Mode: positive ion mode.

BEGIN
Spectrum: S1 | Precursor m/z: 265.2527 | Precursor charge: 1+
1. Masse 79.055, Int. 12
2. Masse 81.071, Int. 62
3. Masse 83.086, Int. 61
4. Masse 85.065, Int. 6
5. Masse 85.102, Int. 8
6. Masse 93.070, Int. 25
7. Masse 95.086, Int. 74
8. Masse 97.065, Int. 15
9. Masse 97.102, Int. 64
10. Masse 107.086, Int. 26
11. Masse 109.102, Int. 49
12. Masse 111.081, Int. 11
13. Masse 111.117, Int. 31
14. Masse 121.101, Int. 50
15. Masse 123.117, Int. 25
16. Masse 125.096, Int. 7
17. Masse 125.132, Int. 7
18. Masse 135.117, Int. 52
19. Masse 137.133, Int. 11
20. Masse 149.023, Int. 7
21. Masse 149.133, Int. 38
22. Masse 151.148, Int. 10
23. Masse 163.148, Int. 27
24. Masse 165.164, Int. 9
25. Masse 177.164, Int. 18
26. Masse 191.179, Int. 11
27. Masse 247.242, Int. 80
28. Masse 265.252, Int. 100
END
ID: Ion formula C18H33O+; adduct and structure open. Class: Fatty Acyls. Confidence 1.00. tR 27.5 min.
Peak formulas, by exact mass: 265.252 C18H33O+ (precursor) | 177.164 C13H21+ (loss of C5H12O) | 165.164 C12H21+ | 163.148 C12H19+ | 151.148 C11H19+ | 149.133 C11H17+ | 137.133 C10H17+ | 135.117 C10H15+ | 125.132 C9H17+ | 125.096 C8H13O+ | 123.117 C9H15+ | 121.101 C9H13+ | 111.117 C8H15+ | 111.081 C7H11O+ | 109.102 C8H13+ | 107.086 C8H11+ | 97.102 C7H13+ | 97.065 C6H9O+ | 95.086 C7H11+ | 93.070 C7H9+ | 85.102 C6H13+ | 85.065 C5H9O+ | 83.086 C6H11+ | 81.071 C6H9+ | 79.055 C6H7+

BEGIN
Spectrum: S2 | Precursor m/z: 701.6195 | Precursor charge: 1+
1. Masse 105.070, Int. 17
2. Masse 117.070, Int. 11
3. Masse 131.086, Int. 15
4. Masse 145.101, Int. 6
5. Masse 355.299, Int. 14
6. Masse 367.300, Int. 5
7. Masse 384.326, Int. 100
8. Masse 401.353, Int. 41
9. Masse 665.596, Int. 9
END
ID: Tentative composition C44H81N2O4+. Confidence 0.67. tR 27.5 min.
Structure candidates for C44H80N2O4 [M+H]+, most likely first: 42% CCCCCCC(O)CCCCCCCCCCC(=O)NCc1cccc(CNC(=O)CCCCCCCCCCC(O)CCCCCC)c1 | 58% other
Peak formulas, by exact mass: 367.300 C26H39O+ | 145.101 C11H13+ | 131.086 C10H11+ | 117.070 C9H9+ | 105.070 C8H9+

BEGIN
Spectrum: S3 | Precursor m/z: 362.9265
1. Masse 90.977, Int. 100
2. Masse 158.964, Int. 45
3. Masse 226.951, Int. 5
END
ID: Probably not a sample metabolite as such: salt cluster ion, C5H5O10Na6+. Confidence 0.94. tR 27.5 min.

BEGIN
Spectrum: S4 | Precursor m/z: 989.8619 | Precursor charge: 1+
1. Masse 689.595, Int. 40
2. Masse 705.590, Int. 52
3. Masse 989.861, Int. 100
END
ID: Tentative composition C57H118N2O8P+. tR 27.5 min.

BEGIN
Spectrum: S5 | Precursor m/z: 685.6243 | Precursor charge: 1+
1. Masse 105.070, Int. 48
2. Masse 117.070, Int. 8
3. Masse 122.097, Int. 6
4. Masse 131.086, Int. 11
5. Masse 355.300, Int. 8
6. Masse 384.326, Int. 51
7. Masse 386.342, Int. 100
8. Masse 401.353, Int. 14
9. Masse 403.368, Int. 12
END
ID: Tentative composition C44H81N2O3+. tR 27.5 min.

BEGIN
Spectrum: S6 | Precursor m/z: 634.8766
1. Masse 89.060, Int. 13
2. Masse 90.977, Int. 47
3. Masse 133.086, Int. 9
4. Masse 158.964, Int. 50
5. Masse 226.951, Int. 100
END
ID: Likely inorganic or metal-containing ion. Confidence 0.80. tR 27.5 min.

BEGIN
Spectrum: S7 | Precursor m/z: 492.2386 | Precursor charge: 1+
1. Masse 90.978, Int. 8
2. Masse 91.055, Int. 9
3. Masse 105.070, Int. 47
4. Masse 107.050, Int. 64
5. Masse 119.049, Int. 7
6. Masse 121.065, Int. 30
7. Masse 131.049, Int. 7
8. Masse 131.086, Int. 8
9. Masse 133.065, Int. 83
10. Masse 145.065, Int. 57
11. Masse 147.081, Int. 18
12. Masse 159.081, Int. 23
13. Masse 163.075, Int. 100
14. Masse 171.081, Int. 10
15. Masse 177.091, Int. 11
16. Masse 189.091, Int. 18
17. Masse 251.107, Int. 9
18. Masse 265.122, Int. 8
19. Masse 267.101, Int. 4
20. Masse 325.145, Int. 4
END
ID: Ion C29H34NO6+, likely [M+NH4]+ of C29H30O6; structure open. Confidence 0.99. tR 27.5 min.
Structure candidates for C29H30O6 [M+NH4]+, most likely first: 9% c1ccc(OCC2CO2)c(Cc2cccc(Cc3ccccc3OCC3CO3)c2OCC2CO2)c1 | 6% CC(c1ccc(OCC2CO2)cc1)(c1ccc(OCC2CO2)cc1)c1ccc(OCC2CO2)cc1 | 4% c1cc(OCC2CO2)ccc1Cc1ccc(Cc2ccc(OCC3CO3)cc2)c(OCC2CO2)c1 | 81% other
Peak formulas, by exact mass: 325.145 C20H21O4+ | 251.107 C17H15O2+ | 177.091 C11H13O2+ | 171.081 C12H11O+ | 163.075 C10H11O2+ | 159.081 C11H11O+ | 147.081 C10H11O+ | 145.065 C10H9O+ | 133.065 C9H9O+ | 131.086 C10H11+ | 131.049 C9H7O+ | 121.065 C8H9O+ | 119.049 C8H7O+ | 107.050 C7H7O+ | 105.070 C8H9+ | 91.055 C7H7+

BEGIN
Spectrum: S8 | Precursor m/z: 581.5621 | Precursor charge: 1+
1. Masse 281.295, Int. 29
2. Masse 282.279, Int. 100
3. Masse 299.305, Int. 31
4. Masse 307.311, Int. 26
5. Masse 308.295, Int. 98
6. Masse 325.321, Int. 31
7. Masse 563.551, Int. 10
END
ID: Ion C36H73N2O3+, likely [M+H]+ of C36H72N2O3; structure open. tR 27.5 min.

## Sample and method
Organism: Homo sapiens
Acquired on: Exactive (Thermo Scientific)
Extract: chloroform/methanol
Material: hepatoma cells
Strain: HepG2
Treatment: palmitate
Study: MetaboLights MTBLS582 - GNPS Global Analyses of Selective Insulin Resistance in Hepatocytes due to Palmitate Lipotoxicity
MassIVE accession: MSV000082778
